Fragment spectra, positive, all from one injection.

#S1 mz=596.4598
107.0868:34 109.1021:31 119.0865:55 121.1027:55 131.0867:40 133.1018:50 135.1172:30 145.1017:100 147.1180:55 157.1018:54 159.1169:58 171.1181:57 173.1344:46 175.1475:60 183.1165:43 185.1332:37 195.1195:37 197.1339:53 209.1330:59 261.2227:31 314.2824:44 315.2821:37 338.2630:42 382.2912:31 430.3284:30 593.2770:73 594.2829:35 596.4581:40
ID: Small ions: 173.1344 C13H17+, 171.1181 C13H15+, 157.1018 C12H13+, 147.1180 C11H15+, 145.1017 C11H13+, 135.1172 C10H15+, 133.1018 C10H13+, 131.0867 C10H11+, 121.1027 C9H13+, 119.0865 C9H11+, 109.1021 C8H13+, 107.0868 C8H11+. RT = 10.8 min

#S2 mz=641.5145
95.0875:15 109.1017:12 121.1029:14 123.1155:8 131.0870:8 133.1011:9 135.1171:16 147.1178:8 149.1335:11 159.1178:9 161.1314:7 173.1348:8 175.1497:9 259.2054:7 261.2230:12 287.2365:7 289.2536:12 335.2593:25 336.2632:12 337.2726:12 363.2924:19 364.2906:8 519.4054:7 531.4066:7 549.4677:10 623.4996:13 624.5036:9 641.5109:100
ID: Small ions: 159.1178 C12H15+, 149.1335 C11H17+, 147.1178 C11H15+, 135.1171 C10H15+, 131.0870 C10H11+, 109.1017 C8H13+. RT = 10.6 min

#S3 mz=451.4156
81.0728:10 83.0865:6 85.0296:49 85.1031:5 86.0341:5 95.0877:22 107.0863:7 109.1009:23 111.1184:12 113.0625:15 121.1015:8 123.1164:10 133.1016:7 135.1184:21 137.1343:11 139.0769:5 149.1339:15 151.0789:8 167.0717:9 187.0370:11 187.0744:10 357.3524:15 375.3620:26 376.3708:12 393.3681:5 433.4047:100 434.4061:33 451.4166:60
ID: Tentative composition C29H55O3+. RT = 10.5 min.
Peak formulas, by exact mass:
- 83.0865 = C6H11+
- 85.0296 = C4H5O2+
- 107.0863 = C8H11+
- 109.1009 = C8H13+
- 111.1184 = C8H15+
- 121.1015 = C9H13+
- 133.1016 = C10H13+
- 135.1184 = C10H15+
- 137.1343 = C10H17+
- 139.0769 = C8H11O2+
- 149.1339 = C11H17+
- 357.3524 = C26H45+
- 433.4047 = C29H53O2+
- 451.4166 = C29H55O3+ precursor

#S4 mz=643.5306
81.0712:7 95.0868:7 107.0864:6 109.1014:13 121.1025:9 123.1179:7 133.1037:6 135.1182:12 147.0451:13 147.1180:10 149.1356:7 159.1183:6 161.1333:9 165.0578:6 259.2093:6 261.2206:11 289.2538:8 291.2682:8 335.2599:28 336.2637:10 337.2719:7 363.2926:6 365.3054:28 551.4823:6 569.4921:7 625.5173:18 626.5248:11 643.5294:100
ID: Small ions: 161.1333 C12H17+, 159.1183 C12H15+, 147.1180 C11H15+, 135.1182 C10H15+, 123.1179 C9H15+, 121.1025 C9H13+, 109.1014 C8H13+, 107.0864 C8H11+, 95.0868 C7H11+, 81.0712 C6H9+. RT = 10.9 min

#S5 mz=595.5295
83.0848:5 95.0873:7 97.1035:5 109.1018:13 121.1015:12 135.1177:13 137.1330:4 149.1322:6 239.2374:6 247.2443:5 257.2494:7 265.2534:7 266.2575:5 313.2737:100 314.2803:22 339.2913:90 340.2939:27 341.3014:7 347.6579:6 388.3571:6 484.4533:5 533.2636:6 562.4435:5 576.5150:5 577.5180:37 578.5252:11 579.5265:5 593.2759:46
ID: Small ions: 135.1177 C10H15+, 121.1015 C9H13+, 109.1018 C8H13+. RT = 11.0 min

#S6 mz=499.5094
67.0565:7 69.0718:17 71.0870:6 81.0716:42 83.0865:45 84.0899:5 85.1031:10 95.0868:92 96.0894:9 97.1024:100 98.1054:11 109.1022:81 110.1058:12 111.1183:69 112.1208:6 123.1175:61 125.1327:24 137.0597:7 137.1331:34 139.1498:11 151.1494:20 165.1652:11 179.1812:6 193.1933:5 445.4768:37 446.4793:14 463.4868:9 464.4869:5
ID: Candidate ion formulas, none certain: C32H67O3+ (64% of fragment height). If right, neutral C32H66O3, [M+H]+. Under C32H67O3+: assigned ions: 179.1812 C13H23+, 165.1652 C12H21+, 151.1494 C11H19+, 139.1498 C10H19+, 137.1331 C10H17+, 125.1327 C9H17+, 123.1175 C9H15+, 111.1183 C8H15+, 109.1022 C8H13+, 97.1024 C7H13+, 95.0868 C7H11+, 83.0865 C6H11+. RT = 10.6 min

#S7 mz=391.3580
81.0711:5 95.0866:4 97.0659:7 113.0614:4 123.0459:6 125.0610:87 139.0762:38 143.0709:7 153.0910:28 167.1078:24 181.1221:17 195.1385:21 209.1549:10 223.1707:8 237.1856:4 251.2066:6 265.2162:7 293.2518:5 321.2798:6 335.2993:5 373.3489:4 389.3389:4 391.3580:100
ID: Small ions: 125.0610 C7H9O2+, 97.0659 C6H9O+, 81.0711 C6H9+. RT = 10.6 min

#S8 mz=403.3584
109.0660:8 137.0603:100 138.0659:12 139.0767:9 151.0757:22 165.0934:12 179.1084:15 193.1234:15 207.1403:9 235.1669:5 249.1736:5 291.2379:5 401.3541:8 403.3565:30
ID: [M+H]+ of C27H46O2; a weak lead is 25-Hydroxycholesterol, CC(CCCC(C)(C)O)C1CCC2C3CC=C4CC(O)CCC4(C)C3CCC12C or something close to it. A better scan would help confirm this. RT = 10.7 min.
Candidates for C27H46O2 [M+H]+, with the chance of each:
- 22R-hydroxycholesterol (LMST01010086), CC(C)CCC(O)C(C)C1CCC2C3CC=C4CC(O)CCC4(C)C3CCC12C (28%)
- 25-Hydroxycholesterol, CC(CCCC(C)(C)O)C1CCC2C3CC=C4CC(O)CCC4(C)C3CCC12C (11%)
- cholest-5-ene-3beta,24-diol, CC(C)C(O)CCC(C)C1CCC2C3CC=C4CC(O)CCC4(C)C3CCC12C (11%)
- 4beta-hydroxy-cholesterol (LMST01010014), CC(C)CCCC(C)C1CCC2C3CC=C4C(O)C(O)CCC4(C)C3CCC12C (10%)
- 26-hydroxycholesterol, CC(CO)CCCC(C)C1CCC2C3CC=C4CC(O)CCC4(C)C3CCC12C (9%)
- none of these (31%)
Peak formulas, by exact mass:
- 109.0660 = C7H9O+
- 137.0603 = C8H9O2+
- 139.0767 = C8H11O2+
- 151.0757 = C9H11O2+
- 179.1084 = C11H15O2+
- 193.1234 = C12H17O2+

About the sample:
Source given for the study: food metagenome
MS platform: maXis
Study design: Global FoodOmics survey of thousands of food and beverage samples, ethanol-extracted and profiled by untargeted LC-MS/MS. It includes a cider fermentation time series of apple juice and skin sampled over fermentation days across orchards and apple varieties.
Material: food
Method: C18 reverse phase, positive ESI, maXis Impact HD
Extract: ethanol-water
Dataset: GFOP - Food - Plate1-26;28
Accession: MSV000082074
